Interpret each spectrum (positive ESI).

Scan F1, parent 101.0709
55.0546 10
56.0498 3
57.0531 3
59.0606 100 C2H7N2+
60.0447 7 C2H6NO+
101.0713 9 precursor
ID: C4H9N2O+; most likely C4H8N2O as [M+H]+. No structure assigned. Class: Carboxylic acids and derivatives. (p = 0.90). Observed at 3.1 min.
Ranked candidates for C4H8N2O [M+H]+: CC(=O)N(C)C=N (in silico): 0.20; other: 0.80

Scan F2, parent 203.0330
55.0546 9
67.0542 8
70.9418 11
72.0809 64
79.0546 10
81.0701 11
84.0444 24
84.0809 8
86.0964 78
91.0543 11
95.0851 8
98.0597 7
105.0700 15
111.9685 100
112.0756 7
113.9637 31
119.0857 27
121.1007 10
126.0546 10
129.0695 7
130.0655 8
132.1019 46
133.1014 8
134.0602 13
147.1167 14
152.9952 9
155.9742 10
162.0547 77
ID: Low-mass fragments fit 126.0546 C6H8NO2+, 98.0597 C5H8NO+, 91.0543 C7H7+, 84.0444 C4H6NO+, 79.0546 C6H7+, 67.0542 C5H7+. Observed at 3.2 min.

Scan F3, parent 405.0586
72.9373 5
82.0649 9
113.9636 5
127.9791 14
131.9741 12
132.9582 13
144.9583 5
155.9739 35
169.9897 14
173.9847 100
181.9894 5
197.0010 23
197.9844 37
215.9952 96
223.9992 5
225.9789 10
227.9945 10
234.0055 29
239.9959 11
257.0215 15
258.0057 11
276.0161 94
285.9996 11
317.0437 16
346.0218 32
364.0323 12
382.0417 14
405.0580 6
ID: Losses from the precursor: C5H7NO3 to 276.0161. Low-mass fragments fit 82.0649 C5H8N+. Tentative formulas, best first: C14H20Cl2N2NaO6+, score 0.08. Observed at 3.2 min.

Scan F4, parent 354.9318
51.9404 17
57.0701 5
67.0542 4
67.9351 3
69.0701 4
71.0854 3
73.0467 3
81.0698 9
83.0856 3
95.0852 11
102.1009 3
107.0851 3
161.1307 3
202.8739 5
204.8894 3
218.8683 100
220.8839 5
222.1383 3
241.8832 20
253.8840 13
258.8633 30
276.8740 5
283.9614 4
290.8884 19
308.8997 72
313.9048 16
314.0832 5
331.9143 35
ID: Likely inorganic or metal-containing ion. (p = 0.80). Observed at 3.2 min.

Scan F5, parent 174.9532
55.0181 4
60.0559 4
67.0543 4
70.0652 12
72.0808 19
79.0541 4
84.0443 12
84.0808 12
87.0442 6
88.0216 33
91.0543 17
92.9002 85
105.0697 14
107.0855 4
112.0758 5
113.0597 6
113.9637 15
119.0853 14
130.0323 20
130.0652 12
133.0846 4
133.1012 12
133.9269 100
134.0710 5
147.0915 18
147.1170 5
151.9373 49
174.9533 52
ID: Unknown. Observed at 3.3 min.

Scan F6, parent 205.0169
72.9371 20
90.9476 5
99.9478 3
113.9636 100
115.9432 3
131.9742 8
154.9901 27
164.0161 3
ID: Likely inorganic or metal-containing ion. (p = 0.80). Observed at 3.4 min.

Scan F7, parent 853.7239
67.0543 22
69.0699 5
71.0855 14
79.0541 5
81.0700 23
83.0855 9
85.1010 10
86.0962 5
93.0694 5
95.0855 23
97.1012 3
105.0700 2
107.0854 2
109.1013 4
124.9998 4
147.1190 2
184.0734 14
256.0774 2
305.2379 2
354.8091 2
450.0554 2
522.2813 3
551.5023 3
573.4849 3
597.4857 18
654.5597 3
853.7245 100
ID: Low-mass fragments fit 109.1013 C8H13+, 107.0854 C8H11+, 105.0700 C8H9+, 97.1012 C7H13+, 95.0855 C7H11+, 93.0694 C7H9+, 86.0962 C5H12N+, 85.1010 C6H13+, 83.0855 C6H11+, 81.0700 C6H9+, 79.0541 C6H7+, 71.0855 C5H11+, 69.0699 C5H9+, 67.0543 C5H7+. Observed at 3.4 min.

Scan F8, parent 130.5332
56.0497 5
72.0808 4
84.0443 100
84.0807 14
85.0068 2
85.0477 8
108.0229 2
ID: Unassigned. Observed at 3.4 min.

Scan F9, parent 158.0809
55.0546 2
56.0498 30 C3H6N+
59.0606 2
69.0699 18 C5H9+
70.0652 13 C4H8N+
84.0444 4
84.0808 4
86.0964 41 C5H12N+
87.0552 7
98.0601 5 C5H8NO+
100.0756 2
102.0549 21 C4H8NO2+
102.0912 3
112.0757 14 C6H10NO+
112.1120 100
130.1227 6
140.0708 3
158.0811 8 precursor
ID: C7H12NO3+; most likely C7H11NO3 as [M+H]+. No structure assigned. (p = 0.74). Observed at 3.5 min.

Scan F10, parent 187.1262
55.0546 12 C4H7+
55.9346 3
70.0515 10
70.0653 17 C4H8N+
72.0809 8 C4H10N+
81.0699 4
83.0855 25 C6H11+
84.0443 4
86.0600 4
87.0555 3
88.0215 100 C3H6NS+
91.0543 4
100.0757 3
100.9566 12
113.9638 14
116.9518 19
117.9594 17
118.9672 28
119.9750 13
123.0803 4
141.1468 8
141.9584 4
141.9834 11
142.0683 3
142.9911 4
146.0601 9
158.9859 4
187.1257 47 precursor
ID: Tentative composition C9H19N2S+. (p = 0.58). Observed at 3.5 min.
Ranked candidates for C9H18N2S [M+H]+: 3-cyclohexyl-1,1-dimethylthiourea, CN(C)C(=S)NC1CCCCC1: 0.52; other: 0.48

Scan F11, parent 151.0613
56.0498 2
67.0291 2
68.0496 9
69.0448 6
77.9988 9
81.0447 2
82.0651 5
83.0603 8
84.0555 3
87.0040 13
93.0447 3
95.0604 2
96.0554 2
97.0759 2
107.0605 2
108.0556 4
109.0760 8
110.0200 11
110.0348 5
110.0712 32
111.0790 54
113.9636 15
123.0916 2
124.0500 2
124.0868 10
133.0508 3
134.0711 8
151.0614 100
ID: Tentative composition C6H7N4O+. Observed at 3.6 min.

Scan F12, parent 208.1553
56.0497 38 C3H6N+
68.9428 17
70.0652 33 C4H8N+
72.0809 34 C4H10N+
83.0605 46 C4H7N2+
85.0759 14 C4H9N2+
97.0759 28 C5H9N2+
98.0714 26 C4H8N3+
107.0492 14
109.0760 15 C6H9N2+
110.0710 45 C5H8N3+
111.0914 28 C6H11N2+
112.0868 29 C5H10N3+
120.0810 29 C8H10N+
122.0710 27 C6H8N3+
124.0868 45 C6H10N3+
136.0869 16 C7H10N3+
137.0822 26 C6H9N4+
149.0598 34
150.1026 51 C8H12N3+
153.9591 13
162.0552 100
165.1132 33 C8H13N4+
166.0967 15
166.1075 46
190.0867 15
191.0928 14
208.1554 70 precursor
ID: The ion is C10H18N5+. (p = 0.93). Observed at 3.6 min.

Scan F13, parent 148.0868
65.0387 16 C5H5+
67.0291 13 C3H3N2+
68.0496 6 C4H6N+
69.0446 4
75.0343 3
79.0291 14 C4H3N2+
79.0543 3
80.0493 4 C5H6N+
81.0448 22 C4H5N2+
84.9901 3
93.0698 4
95.0602 12 C5H7N2+
106.0401 22 C5H4N3+
106.0734 5
107.0603 14 C6H7N2+
108.0559 29 C5H6N3+
108.0679 5
108.0804 4
109.0635 13 C5H7N3+•
121.0280 21
121.0377 3
121.0647 3
122.0712 100 C6H8N3+
129.1376 3
132.0549 12 C7H6N3+
134.0835 4
140.0817 17
ID: Tentative composition C8H10N3+. (p = 0.61). Observed at 3.7 min.

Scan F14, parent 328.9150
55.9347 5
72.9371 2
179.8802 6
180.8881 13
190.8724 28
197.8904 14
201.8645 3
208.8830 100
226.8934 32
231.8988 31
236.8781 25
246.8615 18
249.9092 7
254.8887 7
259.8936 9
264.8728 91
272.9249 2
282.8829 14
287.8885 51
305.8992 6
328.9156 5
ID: Likely inorganic or metal-containing ion. (p = 0.80). Observed at 3.8 min.

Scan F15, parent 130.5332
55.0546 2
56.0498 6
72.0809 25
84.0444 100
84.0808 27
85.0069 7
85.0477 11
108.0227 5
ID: No annotation. Observed at 3.8 min.

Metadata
Instrument: Q Exactive
Sample: run type: blank; method: C8 reverse phase, positive mode, Q Exactive ddMS2
Project: Mice GIMap Small-Intestine Positive
